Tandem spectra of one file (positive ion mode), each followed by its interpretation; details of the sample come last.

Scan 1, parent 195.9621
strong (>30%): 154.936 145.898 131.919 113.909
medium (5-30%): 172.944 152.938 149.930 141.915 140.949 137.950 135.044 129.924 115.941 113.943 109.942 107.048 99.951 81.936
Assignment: Reads as inorganic or metal-containing ion. Retention time: 747 s.

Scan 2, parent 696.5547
strong (>30%): 416.316 [C26H42NO3+] 414.301 [C26H40NO3+]
medium (5-30%): 625.477 [C40H65O5+] 417.319 415.303 341.284 [C24H37O+] 340.271 339.268 [C24H35O+] 333.245 323.272 [C24H35+] 318.205 [C19H28NO3+] 243.173 [C17H23O+] 215.179 [C16H23+] 201.163 [C15H21+] 189.163 [C14H21+] 158.081 [C7H12NO3+] 147.116 [C11H15+] 135.116 [C10H15+]
Assignment: [M+H]+ of C44H73NO5; a weak lead is CCCCCC=CCC=CCCCCCCCC(=O)OC1CCC2(C)C(CCC3C2CCC2(C)C(C(C)CCC(=O)NCC(=O)O)CCC32)C1 or something close to it. Retention time: 632 s.
Structure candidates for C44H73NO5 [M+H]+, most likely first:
  CCCCCC=CCC=CCCCCCCCC(=O)OC1CCC2(C)C(CCC3C2CCC2(C)C(C(C)CCC(=O)NCC(=O)O)CCC32)C1: 25%
  CCCCCC=CCC=CCCCCCCCC(=O)OC1CC2C(CCC3CCCCC32C)C2CCC(C(C)CCC(=O)NCC(=O)O)C12C (in silico): 5%
  something else: 70%

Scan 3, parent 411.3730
strong (>30%): 411.370 [precursor] 187.122 [C12H15N2+]
medium (5-30%): 201.136 [C13H17N2+] 188.126 174.116
weak (<5%): 213.138 [C14H17N2+] 199.125
Assignment: Best ion formula, uncertain: C28H47N2+. This scan alone may not settle the call. Retention time: 665 s.

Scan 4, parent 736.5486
strong (>30%): 736.550 [precursor]
medium (5-30%): 700.499 699.494 673.479 460.282
weak (<5%): 733.573 701.498 678.520 677.511 675.487 674.485 661.514 [C42H70NaO4+] 607.511 606.519 604.531 [C38H70NO4+] 592.536 [C39H71NNaO+] 461.291 [C27H41O6+] 452.278 [C26H39NNaO4+]
Assignment: Ion C44H75NNaO6+, likely [M+Na]+ of C44H75NO6; structure open. Likely class: Steroids and steroid derivatives. This ion alone may not settle the call. Retention time: 628 s.

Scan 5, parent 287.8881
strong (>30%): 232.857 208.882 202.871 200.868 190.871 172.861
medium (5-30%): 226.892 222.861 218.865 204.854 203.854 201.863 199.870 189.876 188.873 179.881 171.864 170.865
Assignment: Reads as inorganic or metal-containing ion. Retention time: 746 s.

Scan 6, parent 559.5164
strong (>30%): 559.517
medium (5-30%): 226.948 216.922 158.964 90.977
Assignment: Reads as inorganic or metal-containing ion. Retention time: 723 s.

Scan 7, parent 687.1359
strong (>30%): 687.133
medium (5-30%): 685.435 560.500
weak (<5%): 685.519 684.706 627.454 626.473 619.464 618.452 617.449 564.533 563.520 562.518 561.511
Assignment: Reads as inorganic or metal-containing ion. This scan alone may not settle the call. Retention time: 637 s.

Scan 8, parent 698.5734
strong (>30%): 625.483 [C40H65O5+] 560.502 [C36H66NO3+] 416.314 [C26H42NO3+] 414.303 339.267 [C24H35O+]
medium (5-30%): 626.481 561.510 417.319 415.305 341.284 [C24H37O+] 340.273 333.241 [C21H33O3+] 324.277 321.258 [C24H33+] 229.194 [C17H25+] 215.176 213.165 159.117 [C12H15+]
Assignment: Ion C44H76NO5+, likely [M+H]+ of C44H75NO5; structure open. Likely class: Steroids and steroid derivatives. This scan alone may not settle the call. Retention time: 634 s.
Structure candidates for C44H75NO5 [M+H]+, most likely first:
  CCCCCCCCC=CCCCCCCCC(=O)OC1CCC2(C)C(CCC3C2CCC2(C)C(C(C)CCC(=O)NCC(=O)O)CCC32)C1: 36%
  CCCCCCCCC=CCCCCCCCC(=O)OC1CC2C(CCC3CCCCC32C)C2CCC(C(C)CCC(=O)NCC(=O)O)C12C (in silico): 4%
  something else: 60%

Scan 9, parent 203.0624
strong (>30%): 203.063 [precursor]
medium (5-30%): 188.040 176.050 163.031 [C8H7N2S+] 159.093
weak (<5%): 170.082 169.077 164.040 161.097 118.064 [C8H8N+]
Assignment: Ion C11H11N2S+, likely [M+H]+ of C11H10N2S; structure open. Likely class: Benzimidazoles. This scan alone may not settle the call. Retention time: 723 s.
Structure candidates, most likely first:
  1,6-dimethyl-[1,3]thiazolo[3,2-a]benzimidazole, Cc1ccc2c(c1)nc1scc(C)n12 as [M+H]+: 25%
  1,4-dimethyl-[1,3]thiazolo[3,2-a]benzimidazol-4-ium, Cc1csc2n1c1ccccc1[n+]2C as [M]+: 14%
  Cc1ccc2nc3scc(C)n3c2c1 as [M+H]+ (in silico): 9%
  something else: 52%

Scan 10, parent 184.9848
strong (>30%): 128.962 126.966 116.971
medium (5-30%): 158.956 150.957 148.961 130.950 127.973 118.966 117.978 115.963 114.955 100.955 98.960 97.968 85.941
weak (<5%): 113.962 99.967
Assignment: Reads as inorganic or metal-containing ion. Retention time: 734 s.

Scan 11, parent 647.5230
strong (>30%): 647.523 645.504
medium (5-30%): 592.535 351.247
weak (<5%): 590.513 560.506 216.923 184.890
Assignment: Reads as inorganic or metal-containing ion. Retention time: 635 s.

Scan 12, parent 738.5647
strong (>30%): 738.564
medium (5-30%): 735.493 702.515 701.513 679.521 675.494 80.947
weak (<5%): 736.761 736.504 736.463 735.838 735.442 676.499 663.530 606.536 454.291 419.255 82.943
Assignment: Best ion formula, uncertain: C44H77NNaO6+. This ion alone may not settle the call. Retention time: 646 s.

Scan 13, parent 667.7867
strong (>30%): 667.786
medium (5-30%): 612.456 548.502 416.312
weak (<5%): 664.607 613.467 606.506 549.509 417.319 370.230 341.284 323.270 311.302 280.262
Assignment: Reads as inorganic or metal-containing ion. This scan alone may not settle the call. Retention time: 625 s.

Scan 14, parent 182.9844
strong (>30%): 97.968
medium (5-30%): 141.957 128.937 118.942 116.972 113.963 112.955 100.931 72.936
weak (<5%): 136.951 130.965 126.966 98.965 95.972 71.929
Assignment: Reads as inorganic or metal-containing ion. Retention time: 747 s.

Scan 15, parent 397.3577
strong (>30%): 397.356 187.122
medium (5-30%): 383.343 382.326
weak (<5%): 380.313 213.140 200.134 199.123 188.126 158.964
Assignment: Candidate ion formulas, none certain: C27H45N2+, score 0.26. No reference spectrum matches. Retention time: 638 s.

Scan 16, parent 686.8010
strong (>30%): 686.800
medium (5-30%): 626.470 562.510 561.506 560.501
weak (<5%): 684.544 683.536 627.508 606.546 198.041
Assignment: Reads as inorganic or metal-containing ion. This scan alone may not settle the call. Retention time: 636 s.

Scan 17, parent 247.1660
strong (>30%): 148.086 [C8H10N3+] 124.086 [C6H10N3+]
medium (5-30%): 165.113 [C8H13N4+] 125.088 107.060 [C6H7N2+]
weak (<5%): 189.111 [C10H13N4+] 83.060 [C4H7N2+]
Assignment: Best ion formula, uncertain: C12H19N6+. Retention time: 729 s.

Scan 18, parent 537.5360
strong (>30%): 282.279 [C18H36NO+]
medium (5-30%): 300.307 299.305 [C18H39N2O+] 283.282 281.294 [C18H37N2+]
weak (<5%): 537.534 [precursor]
Assignment: [M+H]+ of C34H68N2O2; a weak lead is N-[2-(hexadecanoylamino)ethyl]hexadecanamide, CCCCCCCCCCCCCCCC(=O)NCCNC(=O)CCCCCCCCCCCCCCC or something close to it. Likely class: Fatty Acyls. Retention time: 680 s.
Structure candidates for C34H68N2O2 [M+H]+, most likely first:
  N-[2-(hexadecanoylamino)ethyl]hexadecanamide, CCCCCCCCCCCCCCCC(=O)NCCNC(=O)CCCCCCCCCCCCCCC: 68%
  something else: 32%

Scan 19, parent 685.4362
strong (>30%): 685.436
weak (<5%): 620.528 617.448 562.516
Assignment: Composition C42H63NaO4P+; not identified further. This ion alone may not settle the call. Retention time: 651 s.

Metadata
Source: Homo sapiens
Acquired on: maXis
Preparation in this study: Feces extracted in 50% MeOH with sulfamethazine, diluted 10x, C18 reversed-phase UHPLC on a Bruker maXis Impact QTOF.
Extract: 50% methanol
Method: C18 RP-UHPLC, Bruker maXis Impact
Treatment: no buffer
Clinical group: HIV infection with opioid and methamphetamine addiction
Material: feces
Project: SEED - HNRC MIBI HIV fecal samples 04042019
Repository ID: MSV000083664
